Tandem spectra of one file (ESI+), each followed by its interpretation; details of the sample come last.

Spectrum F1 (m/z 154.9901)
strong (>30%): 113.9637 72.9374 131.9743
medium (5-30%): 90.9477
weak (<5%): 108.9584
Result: Reads as inorganic or metal-containing ion. Estimated probability 0.80. RT 9.5 min.

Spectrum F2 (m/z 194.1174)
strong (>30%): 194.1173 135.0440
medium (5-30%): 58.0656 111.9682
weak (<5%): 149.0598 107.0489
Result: Tentatively (4-carboxyphenyl)methyl-trimethylazanium, C[N+](C)(C)Cc1ccc(C(=O)O)cc1 or a related isomer (C11H16NO2, [M]+). Estimated probability 0.52. RT 9.1 min.
Ranked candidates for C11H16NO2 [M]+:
(4-carboxyphenyl)methyl-trimethylazanium, C[N+](C)(C)Cc1ccc(C(=O)O)cc1: 48%
(3-carboxyphenyl)methyl-trimethylazanium, C[N+](C)(C)Cc1cccc(C(=O)O)c1: 6%
not listed: 46%
Assigned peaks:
194.1173 C11H16NO2+ precursor
149.0598 C9H9O2+ (C2H7N lost)
135.0440 C8H7O2+ (C3H9N lost)
107.0489 C7H7O+ (C4H9NO lost)
58.0656 C3H8N+

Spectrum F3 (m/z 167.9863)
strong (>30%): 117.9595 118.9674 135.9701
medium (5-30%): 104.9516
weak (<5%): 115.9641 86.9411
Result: Reads as inorganic or metal-containing ion. Estimated probability 0.80. RT 9.0 min.

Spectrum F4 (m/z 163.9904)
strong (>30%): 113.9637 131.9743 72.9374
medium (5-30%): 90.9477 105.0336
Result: Reads as inorganic or metal-containing ion. Estimated probability 0.80. RT 9.2 min.

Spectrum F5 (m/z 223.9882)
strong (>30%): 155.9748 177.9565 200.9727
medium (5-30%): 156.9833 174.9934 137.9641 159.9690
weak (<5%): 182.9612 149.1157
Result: Reads as inorganic or metal-containing ion. Estimated probability 0.80. RT 9.3 min.

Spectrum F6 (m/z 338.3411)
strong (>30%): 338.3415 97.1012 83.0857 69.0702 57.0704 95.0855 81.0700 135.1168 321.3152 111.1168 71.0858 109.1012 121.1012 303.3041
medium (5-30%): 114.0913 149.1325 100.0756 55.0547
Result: Likely formula C22H43NO ([M+H]+, ion C22H44NO+). Likely class: Fatty Acyls. Estimated probability 0.95. RT 9.0 min.
Assigned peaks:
338.3415 C22H44NO+ precursor
321.3152 C22H41O+ (NH3 lost)
303.3041 C22H39+ (H2O + NH3 lost)
149.1325 C11H17+
135.1168 C10H15+
121.1012 C9H13+
114.0913 C6H12NO+
111.1168 C8H15+
109.1012 C8H13+
100.0756 C5H10NO+
97.1012 C7H13+
95.0855 C7H11+
83.0857 C6H11+
81.0700 C6H9+
71.0858 C5H11+
69.0702 C5H9+
57.0704 C4H9+
55.0547 C4H7+

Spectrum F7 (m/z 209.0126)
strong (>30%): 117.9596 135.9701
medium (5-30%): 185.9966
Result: Reads as inorganic or metal-containing ion. Estimated probability 0.80. RT 9.4 min.

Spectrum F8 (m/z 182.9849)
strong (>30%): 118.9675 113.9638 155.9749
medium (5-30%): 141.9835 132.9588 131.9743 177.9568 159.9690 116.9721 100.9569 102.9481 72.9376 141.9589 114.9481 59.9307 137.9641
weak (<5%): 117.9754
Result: Reads as inorganic or metal-containing ion. Estimated probability 0.80. RT 9.1 min.

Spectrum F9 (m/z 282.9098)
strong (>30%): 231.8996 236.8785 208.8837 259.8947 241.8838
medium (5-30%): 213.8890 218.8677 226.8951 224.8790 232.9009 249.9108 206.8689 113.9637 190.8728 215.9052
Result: Reads as inorganic or metal-containing ion. Estimated probability 0.80. RT 9.0 min.

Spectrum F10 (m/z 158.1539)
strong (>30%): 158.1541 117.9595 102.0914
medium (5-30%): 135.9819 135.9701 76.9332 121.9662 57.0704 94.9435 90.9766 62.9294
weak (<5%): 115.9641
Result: Likely formula C9H19NO ([M+H]+, ion C9H20NO+). Some main peaks are unassigned, so the spectrum may be mixed. RT 9.1 min.

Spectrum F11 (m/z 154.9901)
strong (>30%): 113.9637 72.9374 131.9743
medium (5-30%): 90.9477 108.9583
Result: Reads as inorganic or metal-containing ion. Estimated probability 0.80. RT 9.0 min.

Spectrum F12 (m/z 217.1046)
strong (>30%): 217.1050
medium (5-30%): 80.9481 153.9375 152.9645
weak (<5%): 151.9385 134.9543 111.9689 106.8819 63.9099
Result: Reads as inorganic or metal-containing ion. A better scan would help confirm this. Estimated probability 0.78. RT 8.9 min.

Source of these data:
MS platform: Q Exactive
Study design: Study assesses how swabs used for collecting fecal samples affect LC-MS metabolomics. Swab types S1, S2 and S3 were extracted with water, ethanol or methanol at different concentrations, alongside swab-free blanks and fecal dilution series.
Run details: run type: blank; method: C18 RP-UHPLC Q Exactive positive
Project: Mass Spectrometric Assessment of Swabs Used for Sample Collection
Keywords: Swab, metabolomics, GNPS, feces
MassIVE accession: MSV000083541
